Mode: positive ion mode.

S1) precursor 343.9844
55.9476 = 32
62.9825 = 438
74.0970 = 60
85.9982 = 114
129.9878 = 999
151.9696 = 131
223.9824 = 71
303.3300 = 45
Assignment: Reads as inorganic or metal-containing ion. Estimated probability 0.80. RT 11.8 min.

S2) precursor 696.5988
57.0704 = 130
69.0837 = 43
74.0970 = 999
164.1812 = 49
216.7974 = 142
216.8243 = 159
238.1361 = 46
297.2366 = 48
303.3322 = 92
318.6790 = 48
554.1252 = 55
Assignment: Formula: undetermined. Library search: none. RT 11.9 min.

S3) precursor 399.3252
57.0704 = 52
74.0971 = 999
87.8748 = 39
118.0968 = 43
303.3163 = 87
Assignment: Formula: undetermined. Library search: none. RT 12.2 min.

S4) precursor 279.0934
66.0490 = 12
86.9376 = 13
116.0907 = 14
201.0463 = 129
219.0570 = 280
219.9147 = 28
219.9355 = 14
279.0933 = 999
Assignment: [M+H]+ of C18H15OP; best candidate, uncertain: Triphenylphosphine oxide, O=P(c1ccccc1)(c1ccccc1)c1ccccc1. RT 12.1 min.

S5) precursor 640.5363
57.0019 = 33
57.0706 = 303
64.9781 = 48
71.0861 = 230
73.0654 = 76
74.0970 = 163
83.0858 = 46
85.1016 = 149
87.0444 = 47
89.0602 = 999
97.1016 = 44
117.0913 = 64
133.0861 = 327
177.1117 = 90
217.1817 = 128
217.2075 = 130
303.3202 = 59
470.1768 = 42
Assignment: Tentatively CCCCCCCCCCCCCCCCCCOCCOCCOCCOCCOCCOCCOCCOCCO or a related isomer (C34H70O9, [M+NH4]+). Estimated probability 0.60. RT 11.9 min.
Peak formulas, by exact mass: 57.0706 C4H9+ | 71.0861 C5H11+ | 73.0654 C4H9O+ | 83.0858 C6H11+ | 85.1016 C6H13+ | 87.0444 C4H7O2+ | 97.1016 C7H13+ | 117.0913 C6H13O2+
Candidates for C34H70O9 [M+NH4]+, with the chance of each: CCCCCCCCCCCCCCCCCCOCCOCCOCCOCCOCCOCCOCCOCCO (60%) | other (40%)

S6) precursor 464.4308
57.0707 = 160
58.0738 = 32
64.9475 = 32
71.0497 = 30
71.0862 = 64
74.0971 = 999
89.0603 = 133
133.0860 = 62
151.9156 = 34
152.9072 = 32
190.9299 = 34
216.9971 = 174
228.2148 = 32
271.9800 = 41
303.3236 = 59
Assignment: Formula: undetermined. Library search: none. RT 11.4 min.

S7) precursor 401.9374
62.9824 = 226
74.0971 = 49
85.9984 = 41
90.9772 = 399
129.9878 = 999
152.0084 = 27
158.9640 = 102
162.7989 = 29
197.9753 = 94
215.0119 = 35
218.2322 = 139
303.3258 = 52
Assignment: Reads as inorganic or metal-containing ion. Estimated probability 0.80. RT 12.0 min.

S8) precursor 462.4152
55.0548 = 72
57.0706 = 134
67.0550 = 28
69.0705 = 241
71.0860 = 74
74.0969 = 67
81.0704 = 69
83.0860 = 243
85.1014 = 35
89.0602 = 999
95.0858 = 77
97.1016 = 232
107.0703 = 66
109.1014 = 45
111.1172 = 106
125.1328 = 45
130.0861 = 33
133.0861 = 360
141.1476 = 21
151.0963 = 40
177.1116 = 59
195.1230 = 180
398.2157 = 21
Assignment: Tentatively 2-[2-[2-(2-octadec-9-enoxyethoxy)ethoxy]ethoxy]ethanol, CCCCCCCCC=CCCCCCCCCOCCOCCOCCOCCO or a related isomer (C26H52O5, [M+NH4]+). Likely class: Organooxygen compounds. Estimated probability 0.63. RT 11.4 min.
Peak formulas, by exact mass: 55.0548 C4H7+ | 57.0706 C4H9+ | 69.0705 C5H9+ | 71.0860 C5H11+ | 81.0704 C6H9+ | 83.0860 C6H11+ | 95.0858 C7H11+ | 97.1016 C7H13+ | 107.0703 C4H11O3+ | 109.1014 C8H13+ | 111.1172 C8H15+ | 125.1328 C9H17+ | 195.1230 C8H19O5+
Candidates for C26H52O5 [M+NH4]+, with the chance of each: 2-[2-[2-(2-octadec-9-enoxyethoxy)ethoxy]ethoxy]ethanol, CCCCCCCCC=CCCCCCCCCOCCOCCOCCOCCO (63%) | other (37%)

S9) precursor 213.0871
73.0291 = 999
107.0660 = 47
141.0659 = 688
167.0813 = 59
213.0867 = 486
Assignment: C9H13N2O4+; most likely C9H12N2O4 as [M+H]+. No structure assigned. Estimated probability 0.84. RT 12.1 min.
Peak formulas, by exact mass: 73.0291 C3H5O2+ | 141.0659 C6H9N2O2+ loss of C3H4O2 | 167.0813 C8H11N2O2+ loss of CH2O2 | 213.0867 C9H13N2O4+ precursor

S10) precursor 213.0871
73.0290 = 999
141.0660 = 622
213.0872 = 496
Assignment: C9H13N2O4+; most likely C9H12N2O4 as [M+H]+. No structure assigned. Estimated probability 0.84. RT 11.8 min.
Peak formulas, by exact mass: 73.0290 C3H5O2+ | 141.0660 C6H9N2O2+ loss of C3H4O2 | 213.0872 C9H13N2O4+ precursor

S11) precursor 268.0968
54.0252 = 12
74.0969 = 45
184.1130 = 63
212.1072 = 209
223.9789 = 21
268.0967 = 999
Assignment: Ion formula probably C16H14NO3+. Likely class: Coumarins and derivatives. Estimated probability 0.83. RT 11.7 min.
Peak formulas, by exact mass: 184.1130 C13H14N+ loss of C3O3 | 212.1072 C14H14NO+ loss of C2O2 | 268.0967 C16H14NO3+ precursor
Candidates for C16H15NO4 [M+H-H2O]+, with the chance of each: Coumarin 343, O=C(O)c1cc2cc3c4c(c2oc1=O)CCCN4CCC3 (30%) | other (70%)

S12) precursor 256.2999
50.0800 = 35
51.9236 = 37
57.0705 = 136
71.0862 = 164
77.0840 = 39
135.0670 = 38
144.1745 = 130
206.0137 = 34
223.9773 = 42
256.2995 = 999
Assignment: Composition C17H38N+; not identified further. Likely class: Organonitrogen compounds. This scan alone may not settle the call. Estimated probability 0.98. RT 11.7 min.
Peak formulas, by exact mass: 57.0705 C4H9+ | 71.0862 C5H11+ | 144.1745 C9H22N+ | 256.2995 C17H38N+ precursor

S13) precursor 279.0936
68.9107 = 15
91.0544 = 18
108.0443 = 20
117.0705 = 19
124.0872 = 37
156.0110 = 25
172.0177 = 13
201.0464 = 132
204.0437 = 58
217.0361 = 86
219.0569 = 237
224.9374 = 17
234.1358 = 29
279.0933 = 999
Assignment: Ion formula probably C18H16OP+. RT 11.6 min.

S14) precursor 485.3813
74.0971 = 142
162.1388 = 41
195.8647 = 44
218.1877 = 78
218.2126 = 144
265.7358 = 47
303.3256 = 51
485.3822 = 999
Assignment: Composition C26H54NaO6+; not identified further. Another ion of the same compound would help confirm this. RT 11.4 min.

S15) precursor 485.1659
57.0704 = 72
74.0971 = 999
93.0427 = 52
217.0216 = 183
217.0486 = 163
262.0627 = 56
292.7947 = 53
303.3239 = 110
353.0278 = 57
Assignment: Formula: undetermined. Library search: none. RT 11.7 min.

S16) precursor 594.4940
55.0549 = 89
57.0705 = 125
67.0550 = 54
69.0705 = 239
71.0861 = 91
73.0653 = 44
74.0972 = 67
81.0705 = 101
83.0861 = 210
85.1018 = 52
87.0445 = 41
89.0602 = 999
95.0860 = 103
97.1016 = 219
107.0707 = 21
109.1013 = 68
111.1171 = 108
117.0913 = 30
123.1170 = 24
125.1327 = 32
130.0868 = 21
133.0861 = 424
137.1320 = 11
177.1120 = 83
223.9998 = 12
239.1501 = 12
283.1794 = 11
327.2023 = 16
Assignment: Tentatively CCCCCCCCC=CCCCCCCCCOCCOCCOCCOCCOCCOCCOCCO or a related isomer (C32H64O8, [M+NH4]+). Estimated probability 0.61. RT 11.4 min.
Peak formulas, by exact mass: 55.0549 C4H7+ | 57.0705 C4H9+ | 67.0550 C5H7+ | 69.0705 C5H9+ | 71.0861 C5H11+ | 73.0653 C4H9O+ | 81.0705 C6H9+ | 83.0861 C6H11+ | 85.1018 C6H13+ | 87.0445 C4H7O2+ | 95.0860 C7H11+ | 97.1016 C7H13+ | 109.1013 C8H13+ | 111.1171 C8H15+
Candidates for C32H64O8 [M+NH4]+, with the chance of each: CCCCCCCCC=CCCCCCCCCOCCOCCOCCOCCOCCOCCOCCO (61%) | other (39%)

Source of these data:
Instrument: Q Exactive HF
Preparation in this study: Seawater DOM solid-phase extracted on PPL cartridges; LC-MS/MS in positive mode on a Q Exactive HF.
Sample metadata: run type: pooled QC; method: LC-MS/MS positive mode, Q Exactive HF
Study: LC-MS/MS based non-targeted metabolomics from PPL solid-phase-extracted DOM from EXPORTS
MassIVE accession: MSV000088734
